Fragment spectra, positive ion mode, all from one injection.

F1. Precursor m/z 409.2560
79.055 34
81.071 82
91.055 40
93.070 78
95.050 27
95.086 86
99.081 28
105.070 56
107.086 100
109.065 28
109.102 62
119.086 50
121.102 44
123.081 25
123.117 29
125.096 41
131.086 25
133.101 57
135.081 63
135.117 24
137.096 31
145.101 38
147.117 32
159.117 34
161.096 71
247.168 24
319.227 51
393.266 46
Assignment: By mass alone: 159.117 C12H15+, 147.117 C11H15+, 145.101 C11H13+, 137.096 C9H13O+, 135.117 C10H15+, 135.081 C9H11O+, 133.101 C10H13+, 131.086 C10H11+, 125.096 C8H13O+, 123.117 C9H15+, 123.081 C8H11O+, 121.102 C9H13+, 119.086 C9H11+, 109.102 C8H13+, 109.065 C7H9O+, 107.086 C8H11+, 105.070 C8H9+, 99.081 C6H11O+, 95.086 C7H11+, 95.050 C6H7O+, 93.070 C7H9+. RT = 11.0 min

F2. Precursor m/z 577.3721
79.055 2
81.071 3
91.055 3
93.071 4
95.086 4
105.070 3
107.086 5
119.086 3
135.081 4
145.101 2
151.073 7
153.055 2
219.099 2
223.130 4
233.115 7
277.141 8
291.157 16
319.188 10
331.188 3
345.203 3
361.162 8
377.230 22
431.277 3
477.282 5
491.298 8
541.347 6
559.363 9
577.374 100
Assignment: Neutral losses: H2O to 559.363. By mass alone: 153.055 C8H9O3+, 145.101 C11H13+, 135.081 C9H11O+, 119.086 C9H11+, 107.086 C8H11+, 105.070 C8H9+, 95.086 C7H11+, 91.055 C7H7+, 79.055 C6H7+. RT = 11.1 min

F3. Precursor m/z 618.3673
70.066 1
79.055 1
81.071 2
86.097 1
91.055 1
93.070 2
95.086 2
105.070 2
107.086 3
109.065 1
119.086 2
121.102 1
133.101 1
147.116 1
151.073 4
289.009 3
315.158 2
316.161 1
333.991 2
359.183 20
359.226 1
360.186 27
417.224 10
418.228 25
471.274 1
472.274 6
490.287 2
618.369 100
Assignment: By mass alone: 133.101 C10H13+, 121.102 C9H13+, 119.086 C9H11+, 107.086 C8H11+, 105.070 C8H9+, 93.070 C7H9+. RT = 11.1 min

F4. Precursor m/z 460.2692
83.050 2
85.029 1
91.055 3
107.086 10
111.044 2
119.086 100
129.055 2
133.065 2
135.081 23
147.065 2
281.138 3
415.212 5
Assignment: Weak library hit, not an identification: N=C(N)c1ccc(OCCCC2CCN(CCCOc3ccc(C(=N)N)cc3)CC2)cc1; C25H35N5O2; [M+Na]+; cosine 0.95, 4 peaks. Formula candidates: C26H38NO6+, score 0.89. Assuming C26H38NO6+: peaks explained: 415.212 C24H31O6+, 135.081 C9H11O+, 119.086 C9H11+, 107.086 C8H11+. RT = 11.2 min

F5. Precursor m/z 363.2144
71.086 10 C5H11+
79.055 9 C6H7+
81.071 19 C6H9+
83.086 22 C6H11+
93.070 17 C7H9+
95.086 35 C7H11+
97.065 14 C6H9O+
97.102 36 C7H13+
105.070 9 C8H9+
107.086 26 C8H11+
109.065 13 C7H9O+
109.102 10 C8H13+
111.081 18 C7H11O+
119.086 11 C9H11+
121.101 38 C9H13+
123.117 8 C9H15+
125.096 27 C8H13O+
133.101 9 C10H13+
139.112 71 C9H15O+
163.148 12 C12H19+
167.107 21 C10H15O2+
181.159 41 C12H21O+
185.117 100 C10H17O3+
205.120 8 C11H18NaO2+
214.994 8
235.130 9 C12H20NaO3+
239.125 19 C11H20NaO4+
347.219 9
Assignment: Ion formula probably C19H32NaO5+. This ion alone may not settle the call. Confidence 0.87. RT = 11.2 min

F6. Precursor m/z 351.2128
79.055 23 C6H7+
81.070 35 C6H9+
83.086 10 C6H11+
91.055 23 C7H7+
93.070 33 C7H9+
95.086 32 C7H11+
105.070 26 C8H9+
107.086 30 C8H11+
109.102 18 C8H13+
119.086 28 C9H11+
121.101 20 C9H13+
125.096 16 C8H13O+
129.016 11 C3H6NaO4+
129.055 13 C6H9O3+
131.086 11 C10H11+
133.101 21 C10H13+
135.117 14 C10H15+
145.101 13 C11H13+
147.117 23 C11H15+
149.133 11 C11H17+
159.117 10 C12H15+
161.133 15 C12H17+
171.102 19 C9H15O3+
171.117 10 C13H15+
241.195 12
259.206 29 C18H27O+ (H5NaO4 lost)
277.216 26 C18H29O2+ (H3NaO3 lost)
351.214 100 precursor
Assignment: Ion formula probably C18H32NaO5+. Confidence 0.58. RT = 11.2 min

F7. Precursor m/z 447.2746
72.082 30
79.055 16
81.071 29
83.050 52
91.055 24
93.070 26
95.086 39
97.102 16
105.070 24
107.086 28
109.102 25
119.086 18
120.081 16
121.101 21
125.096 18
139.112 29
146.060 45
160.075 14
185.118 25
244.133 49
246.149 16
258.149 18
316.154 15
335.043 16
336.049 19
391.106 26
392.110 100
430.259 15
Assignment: By mass alone: 139.112 C9H15O+, 125.096 C8H13O+, 121.101 C9H13+, 120.081 C8H10N+, 109.102 C8H13+, 107.086 C8H11+, 105.070 C8H9+, 97.102 C7H13+, 95.086 C7H11+, 93.070 C7H9+, 91.055 C7H7+. Often a marker: 120.081 (phenylalanine immonium), 91.055 (benzyl or tropylium); isomers are possible. RT = 11.2 min

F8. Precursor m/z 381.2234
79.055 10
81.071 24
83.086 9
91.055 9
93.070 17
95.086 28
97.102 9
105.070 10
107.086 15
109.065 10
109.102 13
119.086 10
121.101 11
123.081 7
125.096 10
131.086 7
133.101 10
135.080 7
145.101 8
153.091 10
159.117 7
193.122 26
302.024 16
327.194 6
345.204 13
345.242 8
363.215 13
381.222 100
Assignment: By mass alone: 159.117 C12H15+, 153.091 C9H13O2+, 145.101 C11H13+, 135.080 C9H11O+, 133.101 C10H13+, 131.086 C10H11+, 125.096 C8H13O+, 123.081 C8H11O+, 121.101 C9H13+, 119.086 C9H11+, 109.102 C8H13+, 109.065 C7H9O+, 107.086 C8H11+, 105.070 C8H9+, 97.102 C7H13+, 95.086 C7H11+, 93.070 C7H9+, 91.055 C7H7+. Often a marker: 91.055 (benzyl or tropylium); isomers are possible. RT = 11.3 min

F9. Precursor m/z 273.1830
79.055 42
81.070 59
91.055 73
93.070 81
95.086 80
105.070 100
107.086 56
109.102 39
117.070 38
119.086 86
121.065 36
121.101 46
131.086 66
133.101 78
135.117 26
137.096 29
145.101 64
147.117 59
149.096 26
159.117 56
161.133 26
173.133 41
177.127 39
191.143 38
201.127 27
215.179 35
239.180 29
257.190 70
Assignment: By mass alone: 161.133 C12H17+, 149.096 C10H13O+, 147.117 C11H15+, 137.096 C9H13O+, 135.117 C10H15+, 133.101 C10H13+, 121.101 C9H13+, 121.065 C8H9O+, 119.086 C9H11+, 109.102 C8H13+, 107.086 C8H11+, 105.070 C8H9+, 95.086 C7H11+, 93.070 C7H9+, 91.055 C7H7+. Often a marker: 91.055 (benzyl or tropylium); isomers are possible. RT = 11.3 min

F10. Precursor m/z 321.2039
79.055 13 C6H7+
81.070 31 C6H9+
83.086 8 C6H11+
91.055 11 C7H7+
93.070 23 C7H9+
95.086 27 C7H11+
97.102 7 C7H13+
105.070 20 C8H9+
107.086 27 C8H11+
109.065 7 C7H9O+
109.102 19 C8H13+
119.086 17 C9H11+
121.065 7 C8H9O+
121.101 23 C9H13+
123.117 8 C9H15+
131.086 8 C10H11+
133.101 18 C10H13+
135.117 13 C10H15+
145.101 9 C11H13+
147.117 13 C11H15+
149.133 19 C11H17+
159.117 8 C12H15+
162.091 20
275.174 14
289.179 21
293.223 10
303.230 25
321.203 100 precursor
Assignment: Ion formula probably C17H30NaO4+. Confidence 0.59. RT = 11.3 min

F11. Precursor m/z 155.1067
71.013 5 C3H3O2+ (C6H12 lost)
71.050 17 C4H7O+ (C5H8O lost)
71.086 4
72.938 73
79.055 8 C6H7+ (C3H8O2 lost)
81.070 55 C6H9+ (C3H6O2 lost)
83.086 25 C6H11+ (C3H4O2 lost)
85.029 5 C4H5O2+ (C5H10 lost)
85.065 10 C5H9O+ (C4H6O lost)
90.948 40
91.055 19 C7H7+ (C2H8O2 lost)
93.070 14 C7H9+ (C2H6O2 lost)
95.050 7 C6H7O+ (C3H8O lost)
95.086 51 C7H11+ (C2H4O2 lost)
97.065 5 C6H9O+ (C3H6O lost)
99.044 7 C5H7O2+ (C4H8 lost)
99.081 5 C6H11O+ (C3H4O lost)
107.086 7 C8H11+ (CH4O2 lost)
108.959 15
109.065 7 C7H9O+ (C2H6O lost)
109.102 100 C8H13+ (CH2O2 lost)
111.081 21 C7H11O+ (C2H4O lost)
113.964 83
119.086 11 C9H11+ (2 H2O lost)
131.974 65
137.096 14 C9H13O+ (H2O lost)
138.027 6
155.106 16 precursor
Assignment: C9H15O2+; most likely C9H14O2 as [M+H]+. No structure assigned. Confidence 0.82. RT = 11.3 min.
Candidates for C9H14O2 [M+H]+, with the chance of each: 4-Oxo-2-nonenal, CCCCCC(=O)C=CC=O (0.06) | 5-pentyl-3H-furan-2-one, CCCCCC1=CCC(=O)O1 (0.06) | 2-propan-2-ylcyclohexane-1,4-dione, CC(C)C1CC(=O)CCC1=O (0.03) | none of these (0.85)

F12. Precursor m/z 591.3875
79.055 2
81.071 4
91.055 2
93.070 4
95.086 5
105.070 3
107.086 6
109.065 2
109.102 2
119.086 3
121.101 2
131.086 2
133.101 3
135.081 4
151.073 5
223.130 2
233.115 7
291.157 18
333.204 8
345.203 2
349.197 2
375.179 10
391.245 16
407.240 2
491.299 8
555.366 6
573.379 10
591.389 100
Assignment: Formula candidates: C33H52N4NaO4+, score 0.12. Neutral losses: 2 H2O to 555.366. By mass alone: 135.081 C9H11O+, 133.101 C10H13+, 131.086 C10H11+, 121.101 C9H13+, 119.086 C9H11+, 109.102 C8H13+, 109.065 C7H9O+, 107.086 C8H11+, 105.070 C8H9+, 95.086 C7H11+, 93.070 C7H9+. RT = 11.4 min

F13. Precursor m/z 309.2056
71.086 15 C5H11+
79.055 24 C6H7+
81.070 56 C6H9+
83.086 15 C6H11+
85.065 17 C5H9O+
91.055 26 C7H7+
93.070 41 C7H9+
95.050 17 C6H7O+
95.086 62 C7H11+
99.081 18 C6H11O+
105.070 28 C8H9+
107.086 29 C8H11+
109.102 44 C8H13+
119.086 23 C9H11+
121.101 27 C9H13+
123.081 17 C8H11O+
125.096 22 C8H13O+
131.086 25 C10H11+
133.101 28 C10H13+
135.117 15 C10H15+
137.096 62 C9H13O+
141.091 18 C8H13O2+
145.101 17 C11H13+
147.117 19 C11H15+
151.112 19 C10H15O+
257.190 18
275.201 73
293.211 100
Assignment: Composition C18H29O4+; not identified further. Confidence 0.99. RT = 11.4 min

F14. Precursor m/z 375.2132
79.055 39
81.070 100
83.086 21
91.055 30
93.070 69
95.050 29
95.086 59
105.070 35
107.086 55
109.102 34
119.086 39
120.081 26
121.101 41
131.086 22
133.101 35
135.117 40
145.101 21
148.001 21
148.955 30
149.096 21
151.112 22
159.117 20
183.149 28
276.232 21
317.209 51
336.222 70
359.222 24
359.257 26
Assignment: By mass alone: 159.117 C12H15+, 151.112 C10H15O+, 149.096 C10H13O+, 145.101 C11H13+, 135.117 C10H15+, 133.101 C10H13+, 131.086 C10H11+, 121.101 C9H13+, 120.081 C8H10N+, 119.086 C9H11+, 109.102 C8H13+, 107.086 C8H11+, 105.070 C8H9+, 95.086 C7H11+, 95.050 C6H7O+, 93.070 C7H9+, 91.055 C7H7+. Often a marker: 120.081 (phenylalanine immonium), 91.055 (benzyl or tropylium); isomers are possible. RT = 11.4 min

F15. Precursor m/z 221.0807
79.055 3 C6H7+
81.070 12 C6H9+
83.086 1
91.055 3 C7H7+
93.070 5 C7H9+
95.050 2 C6H7O+
95.086 10
105.070 7 C8H9+
107.086 9 C8H11+
109.029 1 C6H5O2+
109.102 8
119.086 8 C9H11+
121.101 5 C9H13+ (C3O4 lost)
123.117 3
133.101 6 C10H13+ (C2O4 lost)
135.117 3
147.117 9
149.132 2
161.133 5
163.148 6
165.127 2
175.148 4
177.164 2
178.062 5 C10H10O3+•
203.144 2
203.179 14
206.057 6 C11H10O4+•
221.081 100 precursor
Assignment: Composition C12H13O4+; not identified further. Confidence 0.93. RT = 11.4 min

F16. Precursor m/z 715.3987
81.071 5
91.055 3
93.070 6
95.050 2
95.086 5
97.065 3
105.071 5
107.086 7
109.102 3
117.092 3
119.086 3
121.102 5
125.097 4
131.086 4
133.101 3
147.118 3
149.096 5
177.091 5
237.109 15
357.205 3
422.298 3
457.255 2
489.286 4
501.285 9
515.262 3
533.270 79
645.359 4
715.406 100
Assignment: By mass alone: 149.096 C10H13O+, 121.102 C9H13+, 93.070 C7H9+. RT = 11.4 min

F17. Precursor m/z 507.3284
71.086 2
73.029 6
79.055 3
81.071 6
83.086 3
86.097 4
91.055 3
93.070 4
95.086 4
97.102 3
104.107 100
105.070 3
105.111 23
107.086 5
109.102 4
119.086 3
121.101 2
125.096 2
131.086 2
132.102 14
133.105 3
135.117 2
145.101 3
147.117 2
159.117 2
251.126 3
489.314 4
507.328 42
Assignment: Formula candidates: C24H47N2O9+, score 0.18. By mass alone: 132.102 C6H14NO2+, 104.107 C5H14NO+. Often a marker: 104.107 (choline); isomers are possible. RT = 11.4 min

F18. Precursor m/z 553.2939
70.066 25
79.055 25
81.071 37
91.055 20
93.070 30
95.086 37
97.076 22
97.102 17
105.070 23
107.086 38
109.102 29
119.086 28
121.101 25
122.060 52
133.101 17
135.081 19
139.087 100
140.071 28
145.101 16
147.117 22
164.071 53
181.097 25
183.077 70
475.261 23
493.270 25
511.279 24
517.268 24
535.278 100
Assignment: By mass alone: 147.117 C11H15+, 145.101 C11H13+, 140.071 C7H10NO2+, 139.087 C7H11N2O+, 135.081 C9H11O+, 133.101 C10H13+, 122.060 C7H8NO+, 121.101 C9H13+, 119.086 C9H11+, 109.102 C8H13+, 107.086 C8H11+, 105.070 C8H9+, 97.102 C7H13+, 97.076 C5H9N2+, 95.086 C7H11+, 93.070 C7H9+, 91.055 C7H7+. Often a marker: 91.055 (benzyl or tropylium); isomers are possible. RT = 11.4 min

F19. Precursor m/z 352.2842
79.055 44 C6H7+
81.070 100 C6H9+
83.086 37 C6H11+
91.055 27 C7H7+
93.070 62 C7H9+
95.086 97 C7H11+
97.102 27 C7H13+
100.040 21 C4H6NO2+
105.070 27 C8H9+
107.086 49 C8H11+
109.102 53 C8H13+
112.112 35 C7H14N+
119.086 26 C9H11+
121.101 45 C9H13+
123.117 24 C9H15+
131.086 39 C10H11+
133.101 26 C10H13+
135.117 30 C10H15+
145.101 26 C11H13+
149.133 22 C11H17+
159.117 22 C12H15+
171.081 22 C12H11O+
192.138 26 C12H18NO+
210.185 50 C13H24NO+
243.211 55 C18H27+
253.272 79
261.221 89 C18H29O+ (C3H9NO2 lost)
335.281 27
Assignment: Composition C21H38NO3+; not identified further. Confidence 0.98. RT = 11.4 min

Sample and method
Organism: Streptomyces clavuligerus
Study design: Streptomyces clavuligerus wild type and strains overexpressing frr, rpsL or rpsL variants (K88E, L90K, R94G) were grown on solid media and extracted with methanol or ethyl acetate. Untargeted LC-MS/MS and molecular networking were used to find specialized metabolites, including ones from silent gene clusters.
Genotype: wild type
Strain: ATCC 27064
Title: Streptomyces clavuligerus Lab
Keywords: Specialized metabolites
Repository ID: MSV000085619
